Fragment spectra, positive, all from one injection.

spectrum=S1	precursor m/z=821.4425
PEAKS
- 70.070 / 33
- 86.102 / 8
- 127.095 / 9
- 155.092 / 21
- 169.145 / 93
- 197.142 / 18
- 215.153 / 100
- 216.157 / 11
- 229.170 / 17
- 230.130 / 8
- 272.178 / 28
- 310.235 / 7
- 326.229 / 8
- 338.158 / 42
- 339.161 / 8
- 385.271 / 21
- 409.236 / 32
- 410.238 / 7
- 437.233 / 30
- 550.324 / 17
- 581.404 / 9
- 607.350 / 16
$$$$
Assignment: Ion C38H61N8O12+, likely [M+H]+ of C38H60N8O12; structure open. A better scan would help confirm this. Eluted at 5.8 min.
Peak formulas, by exact mass: 326.229 C13H32N3O6+ | 272.178 C18H24O2+• | 230.130 C13H16N3O+ | 169.145 C8H17N4+
Structure candidates for C38H60N8O12 [M+H]+, most likely first: CC(C)CC(NC(=O)C(NC(=O)C1CCCN1C(=O)C(CCC(=O)O)NC(=O)C1CCC(=O)N1)C(C)C)C(=O)NCC(=O)N1CCCC1C(=O)NC(C(=O)O)C(C)C (in silico), p=16% | something else, p=84%

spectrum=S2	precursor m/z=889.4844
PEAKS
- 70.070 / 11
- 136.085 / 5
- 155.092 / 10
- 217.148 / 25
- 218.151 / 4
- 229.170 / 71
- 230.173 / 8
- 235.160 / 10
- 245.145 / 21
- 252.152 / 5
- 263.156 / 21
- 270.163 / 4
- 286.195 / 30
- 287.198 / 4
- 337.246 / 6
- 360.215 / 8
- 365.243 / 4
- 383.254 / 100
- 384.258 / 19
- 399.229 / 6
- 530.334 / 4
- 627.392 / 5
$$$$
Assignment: Tentatively CCC(C)C(NC(=O)C1CCCN1C(=O)CNC(=O)C1CCCN1C(=O)C(Cc1ccccc1)NC(=O)C1CCCN1C(=O)C(Cc1ccc(O)cc1)NC(=O)C(N)C(C)C)C(=O)O or a related isomer (C46H64N8O10, [M+H]+). Likely class: Carboxylic acids and derivatives. A better scan would help confirm this. Eluted at 5.8 min.
Peak formulas, by exact mass: 383.254 C20H35N2O5+ | 365.243 C16H29N8O2+ | 360.215 C17H26N7O2+ | 337.246 C14H33N4O5+ | 229.170 C15H21N2+
Structure candidates for C46H64N8O10 [M+H]+, most likely first: CCC(C)C(NC(=O)C1CCCN1C(=O)CNC(=O)C1CCCN1C(=O)C(Cc1ccccc1)NC(=O)C1CCCN1C(=O)C(Cc1ccc(O)cc1)NC(=O)C(N)C(C)C)C(=O)O, p=34% | something else, p=66%

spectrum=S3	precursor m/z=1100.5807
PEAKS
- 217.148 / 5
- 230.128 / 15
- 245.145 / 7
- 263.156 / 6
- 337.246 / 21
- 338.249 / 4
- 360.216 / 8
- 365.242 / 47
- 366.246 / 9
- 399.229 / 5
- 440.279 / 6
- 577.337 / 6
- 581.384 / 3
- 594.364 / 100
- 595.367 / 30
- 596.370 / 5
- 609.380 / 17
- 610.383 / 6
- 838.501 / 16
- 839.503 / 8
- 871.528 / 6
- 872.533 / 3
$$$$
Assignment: Composition C55H78N11O13+; not identified further. A better scan would help confirm this. Eluted at 5.9 min.

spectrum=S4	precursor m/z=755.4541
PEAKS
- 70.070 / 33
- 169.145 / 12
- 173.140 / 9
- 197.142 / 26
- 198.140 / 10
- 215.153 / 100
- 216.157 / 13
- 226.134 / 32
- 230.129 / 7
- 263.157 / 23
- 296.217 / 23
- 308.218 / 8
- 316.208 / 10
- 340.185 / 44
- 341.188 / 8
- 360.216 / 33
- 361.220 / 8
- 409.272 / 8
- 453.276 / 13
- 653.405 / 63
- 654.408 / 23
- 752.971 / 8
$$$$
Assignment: Ion formula probably C39H60N7O8+. What was isolated is the M+1 isotope of that ion. Eluted at 5.7 min.

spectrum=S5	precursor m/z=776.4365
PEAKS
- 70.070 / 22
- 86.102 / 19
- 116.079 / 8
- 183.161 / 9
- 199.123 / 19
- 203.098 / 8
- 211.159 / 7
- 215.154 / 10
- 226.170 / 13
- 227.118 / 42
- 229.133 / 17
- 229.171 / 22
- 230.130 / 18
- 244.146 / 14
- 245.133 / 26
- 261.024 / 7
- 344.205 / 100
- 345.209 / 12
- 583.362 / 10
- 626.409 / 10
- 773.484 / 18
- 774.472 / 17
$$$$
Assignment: Ion formula probably C39H59N7NaO8+. Another ion of the same compound would help confirm this. Eluted at 5.9 min.
Peak formulas, by exact mass: 261.024 C8H6N4NaO5+ | 244.146 C16H20O2+• | 230.130 C13H16N3O+ | 229.171 C15H21N2+ | 229.133 C12H15N5+• | 227.118 C14H15N2O+ | 183.161 C9H19N4+

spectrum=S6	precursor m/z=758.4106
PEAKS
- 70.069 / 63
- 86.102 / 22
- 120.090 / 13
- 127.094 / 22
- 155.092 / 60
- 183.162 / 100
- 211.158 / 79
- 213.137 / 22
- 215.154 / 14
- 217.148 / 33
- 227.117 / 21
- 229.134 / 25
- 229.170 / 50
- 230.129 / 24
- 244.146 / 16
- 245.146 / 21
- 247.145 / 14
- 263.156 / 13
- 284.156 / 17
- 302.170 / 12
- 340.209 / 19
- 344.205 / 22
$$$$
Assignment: Ion C37H56N7O10+, likely [M+H]+ of C37H55N7O10; structure open. Likely class: Carboxylic acids and derivatives. A better scan would help confirm this. Eluted at 5.9 min.
Peak formulas, by exact mass: 344.205 C13H26N7O4+ | 302.170 C11H22N6O4+• | 284.156 C22H20+• | 263.156 C18H19N2+ | 247.145 C14H19N2O2+ | 244.146 C14H18N3O+ | 230.129 C13H16N3O+ | 229.134 C14H17N2O+ | 227.117 C12H13N5+• | 217.148 C14H19NO+• | 183.162 C9H19N4+
Structure candidates for C37H55N7O10 [M+H]+, most likely first: CC(NC(=O)C(N)C(C)C)C(=O)N1CCCC1C(=O)NC(Cc1ccccc1)C(=O)N1CCCC1C(=O)NC(CCC(=O)O)C(=O)NC(C(=O)O)C(C)C (in silico), p=18% | something else, p=82%

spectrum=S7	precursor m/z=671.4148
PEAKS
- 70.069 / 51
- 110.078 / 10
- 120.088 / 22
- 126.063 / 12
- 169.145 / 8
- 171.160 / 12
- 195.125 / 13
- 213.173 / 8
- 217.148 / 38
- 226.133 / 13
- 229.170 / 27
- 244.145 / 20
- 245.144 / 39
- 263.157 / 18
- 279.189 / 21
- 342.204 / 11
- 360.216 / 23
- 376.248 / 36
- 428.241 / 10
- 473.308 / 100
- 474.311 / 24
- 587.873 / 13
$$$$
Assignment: Tentatively CC(C)CC(NC(=O)C(Cc1ccccc1)NC(=O)C1CCCN1C(=O)C1CCCN1C(=O)C(NC(=O)C(N)C(C)C)C(C)C)C(=O)O or a related isomer (C35H54N6O7, [M+H]+). Likely class: Polypeptides. A better scan would help confirm this. Eluted at 6.0 min.
Peak formulas, by exact mass: 428.241 C20H34N3O7+ | 342.204 C18H30O6+• | 244.145 C14H18N3O+ | 229.170 C15H21N2+ | 195.125 C9H15N4O+ | 171.160 C8H19N4+ | 169.145 C8H17N4+
Structure candidates for C35H54N6O7 [M+H]+, most likely first: CC(C)CC(NC(=O)C(Cc1ccccc1)NC(=O)C1CCCN1C(=O)C1CCCN1C(=O)C(NC(=O)C(N)C(C)C)C(C)C)C(=O)O, p=51% | CCC(C)C(NC(=O)C(Cc1ccccc1)NC(=O)C1CCCN1C(=O)C1CCCN1C(=O)C(NC(=O)C(N)C(C)C)C(C)C)C(=O)O (in silico), p=4% | something else, p=45%

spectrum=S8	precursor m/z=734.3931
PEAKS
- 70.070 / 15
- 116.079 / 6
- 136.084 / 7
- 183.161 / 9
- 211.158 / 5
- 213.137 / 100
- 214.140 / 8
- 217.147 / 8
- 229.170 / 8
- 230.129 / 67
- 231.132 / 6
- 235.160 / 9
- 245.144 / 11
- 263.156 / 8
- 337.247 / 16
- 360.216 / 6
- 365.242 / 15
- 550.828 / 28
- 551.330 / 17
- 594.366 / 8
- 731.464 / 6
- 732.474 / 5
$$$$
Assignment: Ion formula probably C43H52N5O6+. Eluted at 5.8 min.
Peak formulas, by exact mass: 551.330 C36H43N2O3+ | 230.129 C13H16N3O+ | 229.170 C15H21N2+ | 183.161 C9H19N4+

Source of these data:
Organism: Burkholderia
MS platform: impact
Preparation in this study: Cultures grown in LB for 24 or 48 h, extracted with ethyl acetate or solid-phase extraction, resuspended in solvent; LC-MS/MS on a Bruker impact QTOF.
This injection: extract: solid-phase extraction; genotype: wild type; strain: Burkholderia cenocepacia J2315; medium: LB
Data set: Burkholderia trimethoprim LB
